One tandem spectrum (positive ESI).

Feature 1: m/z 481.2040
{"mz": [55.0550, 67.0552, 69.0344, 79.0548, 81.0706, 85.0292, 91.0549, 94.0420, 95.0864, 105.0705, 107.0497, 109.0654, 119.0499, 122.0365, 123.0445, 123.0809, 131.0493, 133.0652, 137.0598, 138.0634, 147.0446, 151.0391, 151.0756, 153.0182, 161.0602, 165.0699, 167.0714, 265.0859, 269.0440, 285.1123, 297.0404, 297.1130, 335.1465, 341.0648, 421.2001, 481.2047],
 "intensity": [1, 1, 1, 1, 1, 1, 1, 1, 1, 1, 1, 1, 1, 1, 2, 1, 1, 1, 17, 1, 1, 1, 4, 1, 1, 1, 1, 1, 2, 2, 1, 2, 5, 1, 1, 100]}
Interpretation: Losses from the precursor: C6H10O4 to 335.1465. Fragments with one fitting formula: 151.0756 C9H11O2+, 123.0445 C7H7O2+, 105.0705 C8H9+. Ranked ion formulas (unconfirmed): C28H33O5S+ 0.27. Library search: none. CE 27.5.

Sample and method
Study organism: Schisandra chinensis
Instrument: Q Exactive
Data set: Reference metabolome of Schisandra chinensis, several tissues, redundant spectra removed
